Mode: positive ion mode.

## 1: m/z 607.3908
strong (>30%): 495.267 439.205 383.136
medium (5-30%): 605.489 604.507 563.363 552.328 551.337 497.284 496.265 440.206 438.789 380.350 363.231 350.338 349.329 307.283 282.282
Best ion formula, uncertain: C38H56O4P+. Observed at 10.6 min.

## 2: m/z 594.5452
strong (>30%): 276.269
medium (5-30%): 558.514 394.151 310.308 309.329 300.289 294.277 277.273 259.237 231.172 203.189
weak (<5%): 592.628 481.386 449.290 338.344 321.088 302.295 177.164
Tentatively the lipid Cer 37:2;O3 (C37H71NO4, [M+H]+). Estimated probability 0.58. Observed at 10.9 min.
Annotated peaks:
  300.289 C18H38NO2+
  276.269 C19H34N+

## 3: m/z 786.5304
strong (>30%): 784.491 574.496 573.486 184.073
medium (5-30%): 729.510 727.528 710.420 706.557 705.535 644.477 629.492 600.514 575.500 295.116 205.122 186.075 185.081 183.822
Likely the lipid PS 36:3 (C42H76NO10P, [M+H]+). Estimated probability 0.82. Observed at 10.1 min.
Annotated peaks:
  727.528 C41H76O8P+ (loss of CHNO2)
  629.492 C36H70O6P+
  573.486 C37H65O4+
  295.116 C15H19O6+
  205.122 C13H17O2+
  185.081 C9H13O4+
  184.073 C5H15NO4P+

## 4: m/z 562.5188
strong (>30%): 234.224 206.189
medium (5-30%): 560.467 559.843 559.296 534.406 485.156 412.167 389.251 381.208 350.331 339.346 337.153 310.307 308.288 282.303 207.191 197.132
Best ion formula, uncertain: C36H68NO3+. Observed at 10.8 min.

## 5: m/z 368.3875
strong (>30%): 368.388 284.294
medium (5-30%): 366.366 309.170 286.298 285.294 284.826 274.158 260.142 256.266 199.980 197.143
Best ion formula, uncertain: C24H50NO+. A better scan would help confirm this. Estimated probability 0.86. Observed at 10.4 min.
Annotated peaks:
  368.388 C24H50NO+ precursor
  284.294 C18H38NO+ (loss of C6H12)
Candidates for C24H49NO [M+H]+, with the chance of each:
  0.14 N-hexyloctadecanamide, CCCCCCCCCCCCCCCCCC(=O)NCCCCCC
  0.86 not listed

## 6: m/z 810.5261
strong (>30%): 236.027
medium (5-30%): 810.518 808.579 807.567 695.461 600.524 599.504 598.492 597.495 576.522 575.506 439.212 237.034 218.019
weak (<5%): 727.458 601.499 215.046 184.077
Best ion formula, uncertain: C42H78NNaO10P+. Observed at 10.7 min.

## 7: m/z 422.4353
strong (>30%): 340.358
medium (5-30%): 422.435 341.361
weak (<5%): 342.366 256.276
[M+H]+ of C28H55NO; probably N-cyclohexyldocosanamide, CCCCCCCCCCCCCCCCCCCCCC(=O)NC1CCCCC1 or a near isomer. Estimated probability 0.74. Observed at 10.8 min.
Annotated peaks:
  422.435 C28H56NO+ precursor
  340.358 C22H46NO+ (loss of C6H10)
Candidates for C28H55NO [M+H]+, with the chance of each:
  0.74 N-cyclohexyldocosanamide, CCCCCCCCCCCCCCCCCCCCCC(=O)NC1CCCCC1
  0.26 not listed

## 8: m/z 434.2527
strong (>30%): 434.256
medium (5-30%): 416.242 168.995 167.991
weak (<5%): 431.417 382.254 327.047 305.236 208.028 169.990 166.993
Best ion formula, uncertain: C24H36NO6+. A better scan would help confirm this. Observed at 10.7 min.

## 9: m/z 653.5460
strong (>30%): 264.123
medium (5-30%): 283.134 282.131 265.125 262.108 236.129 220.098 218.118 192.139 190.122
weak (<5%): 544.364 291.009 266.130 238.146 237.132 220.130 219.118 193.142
Best ion formula, uncertain: C38H73N2O6+. Another ion of the same compound would help confirm this. Estimated probability 0.71. Observed at 10.5 min.
Annotated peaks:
  264.123 C14H18NO4+
  262.108 C14H16NO4+
  236.129 C13H18NO3+
  218.118 C13H16NO2+
  190.122 C12H16NO+

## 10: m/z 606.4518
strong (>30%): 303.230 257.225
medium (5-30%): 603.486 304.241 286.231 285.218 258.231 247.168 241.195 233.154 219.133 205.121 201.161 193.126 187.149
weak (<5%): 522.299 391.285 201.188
Best ion formula, uncertain: C39H60NO4+. A better scan would help confirm this. Estimated probability 0.84. Observed at 10.2 min.
Annotated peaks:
  391.285 C24H39O4+
  304.241 C20H32O2+•
  303.230 C20H31O2+
  257.225 C19H29+
  247.168 C16H23O2+
  241.195 C18H25+
  233.154 C15H21O2+

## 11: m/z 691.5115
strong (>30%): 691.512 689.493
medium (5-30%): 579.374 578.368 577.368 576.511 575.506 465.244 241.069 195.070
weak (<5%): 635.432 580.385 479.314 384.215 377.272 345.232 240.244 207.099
Best ion formula, uncertain: C39H72NaO8+. Another ion of the same compound would help confirm this. Observed at 11.0 min.

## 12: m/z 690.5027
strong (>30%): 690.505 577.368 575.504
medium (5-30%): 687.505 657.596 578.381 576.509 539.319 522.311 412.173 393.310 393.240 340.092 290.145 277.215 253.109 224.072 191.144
Best ion formula, uncertain: C37H73NO8P+. A better scan would help confirm this. Observed at 10.9 min.

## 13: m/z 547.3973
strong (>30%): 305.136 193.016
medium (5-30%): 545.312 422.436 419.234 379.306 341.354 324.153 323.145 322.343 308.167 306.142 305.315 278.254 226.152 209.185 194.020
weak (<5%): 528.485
Ion formula C33H55O6+; adduct and structure open. A better scan would help confirm this. Observed at 10.8 min.

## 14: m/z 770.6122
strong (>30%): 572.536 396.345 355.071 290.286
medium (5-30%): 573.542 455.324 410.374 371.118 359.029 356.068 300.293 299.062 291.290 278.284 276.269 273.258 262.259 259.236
Best ion formula, uncertain: C44H84NO9+. Observed at 10.5 min.

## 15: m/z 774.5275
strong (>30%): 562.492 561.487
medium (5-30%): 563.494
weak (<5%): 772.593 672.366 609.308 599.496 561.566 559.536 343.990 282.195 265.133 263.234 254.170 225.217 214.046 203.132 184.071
Best ion formula, uncertain: C41H77NO10P+. A better scan would help confirm this. Estimated probability 0.74. Observed at 10.3 min.
Annotated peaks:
  561.487 C36H65O4+

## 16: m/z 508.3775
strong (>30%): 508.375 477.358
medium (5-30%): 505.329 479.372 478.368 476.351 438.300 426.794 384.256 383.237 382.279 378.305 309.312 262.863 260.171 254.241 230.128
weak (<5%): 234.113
Best ion formula, uncertain: C33H50NO3+. Another ion of the same compound would help confirm this. Estimated probability 0.53. Observed at 10.4 min.
Annotated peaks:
  508.375 C33H50NO3+ precursor
  478.368 C32H48NO2+ (loss of CH2O)
  477.358 C32H47NO2+•
  476.351 C32H46NO2+ (loss of CH4O)
  438.300 C28H40NO3+ (loss of C5H10)
  234.113 C13H16NO3+

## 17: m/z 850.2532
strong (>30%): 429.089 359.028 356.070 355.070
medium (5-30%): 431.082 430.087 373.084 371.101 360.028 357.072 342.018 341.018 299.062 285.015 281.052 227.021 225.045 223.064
Reads as siloxane background ion. Estimated probability 0.95. Observed at 10.4 min.

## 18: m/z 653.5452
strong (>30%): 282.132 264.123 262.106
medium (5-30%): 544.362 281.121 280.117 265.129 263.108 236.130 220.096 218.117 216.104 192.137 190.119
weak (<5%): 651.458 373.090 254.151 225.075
Best ion formula, uncertain: C38H73N2O6+. Another ion of the same compound would help confirm this. Estimated probability 0.59. Observed at 10.5 min.
Annotated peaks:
  282.132 C14H20NO5+
  280.117 C14H18NO5+
  264.123 C14H18NO4+
  262.106 C14H16NO4+
  236.130 C16H16N2+•
  225.075 C11H13O5+
  220.096 C12H14NO3+
  218.117 C13H16NO2+
  192.137 C12H18NO+

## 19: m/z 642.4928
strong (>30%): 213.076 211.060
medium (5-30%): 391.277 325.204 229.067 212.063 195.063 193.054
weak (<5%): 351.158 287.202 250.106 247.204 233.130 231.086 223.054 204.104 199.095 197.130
Ion C36H68NO8+, likely [M+NH4]+ of C36H64O8; structure open. Another ion of the same compound would help confirm this. Estimated probability 0.75. Observed at 10.4 min.
Annotated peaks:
  250.106 C13H16NO4+
  231.086 C10H15O6+
  213.076 C10H13O5+
  211.060 C10H11O5+
  199.095 C10H15O4+

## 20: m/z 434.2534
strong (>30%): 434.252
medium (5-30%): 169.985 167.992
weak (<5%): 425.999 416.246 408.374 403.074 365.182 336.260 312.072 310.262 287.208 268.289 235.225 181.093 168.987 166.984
Best ion formula, uncertain: C24H36NO6+. A better scan would help confirm this. Observed at 10.7 min.

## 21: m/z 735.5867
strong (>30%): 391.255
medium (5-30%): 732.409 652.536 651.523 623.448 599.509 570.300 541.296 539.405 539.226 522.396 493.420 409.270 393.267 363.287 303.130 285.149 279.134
Formula candidates: C43H79N2O7+, score 0.27. Observed at 10.8 min.

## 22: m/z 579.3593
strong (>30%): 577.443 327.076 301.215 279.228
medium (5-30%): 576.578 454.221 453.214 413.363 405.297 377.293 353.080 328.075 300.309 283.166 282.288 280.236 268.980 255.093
Best ion formula, uncertain: C36H52O4P+. A better scan would help confirm this. Much of the strong signal is not assigned to this ion. Observed at 10.6 min.

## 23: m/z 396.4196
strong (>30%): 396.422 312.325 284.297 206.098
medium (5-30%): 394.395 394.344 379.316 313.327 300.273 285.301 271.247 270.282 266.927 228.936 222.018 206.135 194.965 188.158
Best ion formula, uncertain: C26H54NO+. Observed at 10.4 min.

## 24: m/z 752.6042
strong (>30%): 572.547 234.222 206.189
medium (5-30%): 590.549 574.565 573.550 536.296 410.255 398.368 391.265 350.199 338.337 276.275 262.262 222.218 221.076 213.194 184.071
Ion C44H82NO8+, likely [M+H]+ of C44H81NO8; structure open. Observed at 10.7 min.

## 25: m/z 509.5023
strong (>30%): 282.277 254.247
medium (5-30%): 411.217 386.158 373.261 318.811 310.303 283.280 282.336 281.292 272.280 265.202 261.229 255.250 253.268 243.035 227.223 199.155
Ion formula C32H65N2O2+; adduct and structure open. A better scan would help confirm this. Observed at 10.6 min.

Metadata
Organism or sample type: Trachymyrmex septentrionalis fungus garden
Acquired on: maXis
Study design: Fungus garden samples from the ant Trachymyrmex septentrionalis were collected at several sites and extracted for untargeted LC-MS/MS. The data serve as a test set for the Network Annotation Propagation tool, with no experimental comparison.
Sample metadata: extract: dichloromethane/methanol; material: fungus garden; method: C18 reversed phase, ESI, maXis Q-TOF
Dataset: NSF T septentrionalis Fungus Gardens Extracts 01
